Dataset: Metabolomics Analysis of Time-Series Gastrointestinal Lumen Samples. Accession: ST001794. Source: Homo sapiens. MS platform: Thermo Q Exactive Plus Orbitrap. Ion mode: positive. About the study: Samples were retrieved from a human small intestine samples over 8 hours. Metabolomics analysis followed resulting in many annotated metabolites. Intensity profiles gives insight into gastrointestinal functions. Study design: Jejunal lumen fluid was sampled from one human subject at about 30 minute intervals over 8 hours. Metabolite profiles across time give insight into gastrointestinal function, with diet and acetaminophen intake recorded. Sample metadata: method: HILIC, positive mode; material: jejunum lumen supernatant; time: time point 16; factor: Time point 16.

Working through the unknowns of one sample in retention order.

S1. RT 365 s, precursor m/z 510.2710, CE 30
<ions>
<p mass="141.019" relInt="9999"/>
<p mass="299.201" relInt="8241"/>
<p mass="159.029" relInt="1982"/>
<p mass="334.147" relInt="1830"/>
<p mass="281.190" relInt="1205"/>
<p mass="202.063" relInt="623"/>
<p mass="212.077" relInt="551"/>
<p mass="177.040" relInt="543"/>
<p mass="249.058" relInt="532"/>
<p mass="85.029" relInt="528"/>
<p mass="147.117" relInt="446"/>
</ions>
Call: Likely formula C26H36O9 ([M+NH4]+, ion C26H40NO9+).
Peak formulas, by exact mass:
299.201: C20H27O2+
281.190: C20H25O+
212.077: C6H14NO7+
177.040: C6H9O6+
159.029: C6H7O5+
147.117: C11H15+
141.019: C6H5O4+
85.029: C4H5O2+

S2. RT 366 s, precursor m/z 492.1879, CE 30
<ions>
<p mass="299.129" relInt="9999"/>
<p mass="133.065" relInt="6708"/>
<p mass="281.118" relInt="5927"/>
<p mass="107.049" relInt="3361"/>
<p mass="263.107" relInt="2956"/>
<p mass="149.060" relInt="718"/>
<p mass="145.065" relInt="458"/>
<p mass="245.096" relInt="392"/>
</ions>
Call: Tentatively Enterolactone 3''-glucuronide, O=C1OCC(Cc2cccc(OC3OC(C(=O)O)C(O)C(O)C3O)c2)C1Cc1cccc(O)c1 or a related isomer (C24H26O10, [M+NH4]+). Likely class: Lignan glycosides.
Possible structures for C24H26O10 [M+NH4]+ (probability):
0.26 Enterolactone 3''-glucuronide, O=C1OCC(Cc2cccc(OC3OC(C(=O)O)C(O)C(O)C3O)c2)C1Cc1cccc(O)c1
0.24 Enterolactone 3'-glucuronide, O=C1OCC(Cc2cccc(O)c2)C1Cc1cccc(OC2OC(C(=O)O)C(O)C(O)C2O)c1
0.50 something else
Peak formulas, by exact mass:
299.129: C18H19O4+ (C6H11NO6 lost)
281.118: C18H17O3+
263.107: C18H15O2+
149.060: C9H9O2+
145.065: C10H9O+
133.065: C9H9O+
107.049: C7H7O+

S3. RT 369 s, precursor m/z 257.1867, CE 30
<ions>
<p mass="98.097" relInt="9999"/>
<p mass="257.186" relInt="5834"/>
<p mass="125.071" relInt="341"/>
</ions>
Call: Likely formula C13H24N2O3 ([M+H]+, ion C13H25N2O3+).
Peak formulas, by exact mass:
257.186: precursor
98.097: C6H12N+ (C7H13NO3 lost)

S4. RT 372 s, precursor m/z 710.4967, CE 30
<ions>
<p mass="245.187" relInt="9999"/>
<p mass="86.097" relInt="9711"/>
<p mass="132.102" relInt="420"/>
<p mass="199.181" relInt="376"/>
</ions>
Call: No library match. Ranked ion formulas (unconfirmed): C38H68N3O9+, score 0.88. The first would be C38H67N3O9 as [M+H]+. If C38H68N3O9+: fragment formulas: 245.187 C12H25N2O3+, 132.102 C6H14NO2+, 86.097 C5H12N+.

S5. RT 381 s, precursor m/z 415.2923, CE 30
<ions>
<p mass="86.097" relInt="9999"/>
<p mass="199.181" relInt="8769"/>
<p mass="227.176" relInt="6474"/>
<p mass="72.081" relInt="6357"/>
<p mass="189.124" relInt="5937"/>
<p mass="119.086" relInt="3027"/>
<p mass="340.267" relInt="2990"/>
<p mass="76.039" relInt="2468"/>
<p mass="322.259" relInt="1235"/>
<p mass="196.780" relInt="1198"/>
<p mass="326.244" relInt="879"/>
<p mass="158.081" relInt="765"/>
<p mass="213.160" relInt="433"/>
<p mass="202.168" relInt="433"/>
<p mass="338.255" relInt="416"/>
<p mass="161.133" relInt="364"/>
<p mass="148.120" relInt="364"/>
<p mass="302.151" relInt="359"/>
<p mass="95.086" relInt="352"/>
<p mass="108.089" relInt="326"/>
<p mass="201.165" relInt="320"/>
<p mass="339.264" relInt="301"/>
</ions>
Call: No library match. Ranked ion formulas (unconfirmed): C20H39N4O5+, score 0.58. The first would be C20H38N4O5 as [M+H]+. If C20H39N4O5+: assigned ions: 326.244 C17H32N3O3+, 322.259 C16H36NO5+, 227.176 C12H23N2O2+, 213.160 C11H21N2O2+, 199.181 C11H23N2O+, 189.124 C8H17N2O3+, 158.081 C7H12NO3+, 119.086 C9H11+, 86.097 C5H12N+, 76.039 C2H6NO2+, 72.081 C4H10N+.

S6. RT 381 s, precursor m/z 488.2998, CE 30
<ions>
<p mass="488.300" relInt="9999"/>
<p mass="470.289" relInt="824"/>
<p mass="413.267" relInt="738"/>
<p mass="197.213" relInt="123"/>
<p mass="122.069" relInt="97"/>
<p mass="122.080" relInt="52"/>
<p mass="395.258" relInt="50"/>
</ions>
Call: Likely glycocholic acid, CC(CCC(=O)NCC(=O)O)C1CCC2C3C(O)CC4CC(O)CCC4(C)C3CC(O)C12C or a close isomer (C26H43NO6, [M+Na]+). Likely class: Steroids and steroid derivatives.
Possible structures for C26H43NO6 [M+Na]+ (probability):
0.37 glycocholic acid, CC(CCC(=O)NCC(=O)O)C1CCC2C3C(O)CC4CC(O)CCC4(C)C3CC(O)C12C
0.11 CC(CCC(=O)NCC(=O)O)C1CCC2C3CC(O)C4CC(O)CCC4(C)C3CC(O)C12C
0.05 CC(CCC(=O)NCC(=O)O)C1CCC2C3(O)CCC4CC(O)CCC4(C)C3CC(O)C12C
0.47 something else
Peak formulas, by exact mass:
488.300: precursor
470.289: C26H41NNaO5+ (H2O lost)
413.267: C24H38NaO4+ (C2H5NO2 lost)
395.258: C26H35O3+ (H8NNaO3 lost)

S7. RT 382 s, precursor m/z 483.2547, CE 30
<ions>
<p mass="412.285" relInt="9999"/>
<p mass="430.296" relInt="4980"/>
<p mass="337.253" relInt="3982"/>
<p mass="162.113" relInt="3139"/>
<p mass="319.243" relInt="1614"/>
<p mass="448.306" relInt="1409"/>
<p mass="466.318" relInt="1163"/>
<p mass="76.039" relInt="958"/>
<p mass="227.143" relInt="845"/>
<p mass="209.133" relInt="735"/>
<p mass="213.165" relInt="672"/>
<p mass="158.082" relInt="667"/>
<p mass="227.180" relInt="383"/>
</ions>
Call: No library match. No confident formula. By mass alone: 162.113 C7H16NO3+, 158.082 C7H12NO3+, 76.039 C2H6NO2+. The spectrum may be mixed.

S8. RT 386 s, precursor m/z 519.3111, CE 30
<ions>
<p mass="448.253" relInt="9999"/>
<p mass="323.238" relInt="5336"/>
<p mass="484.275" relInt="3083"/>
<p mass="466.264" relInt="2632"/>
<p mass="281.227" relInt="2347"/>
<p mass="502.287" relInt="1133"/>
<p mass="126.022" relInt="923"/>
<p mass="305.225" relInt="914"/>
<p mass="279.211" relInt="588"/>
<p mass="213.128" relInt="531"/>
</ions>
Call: Likely CC(CC(=O)NCCS(=O)(=O)O)C1CCC2C3C(O)CC4CC(O)CCC4(C)C3CC(O)C12C or a close isomer (C25H43NO7S, [M+NH4]+).
Possible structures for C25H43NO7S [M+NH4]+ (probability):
0.46 CC(CC(=O)NCCS(=O)(=O)O)C1CCC2C3C(O)CC4CC(O)CCC4(C)C3CC(O)C12C
0.12 CC12CCC(O)CC1CC(O)C1C2CC(O)C2(C)C(CCCC(=O)NCCS(=O)(=O)O)CCC12
0.42 something else
Peak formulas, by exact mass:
484.275: C25H42NO6S+ (H2O + NH3 lost)
466.264: C25H40NO5S+ (2 H2O + NH3 lost)
448.253: C25H38NO4S+ (H9NO3 lost)
281.227: C21H29+
213.128: C15H17O+
126.022: C2H8NO3S+
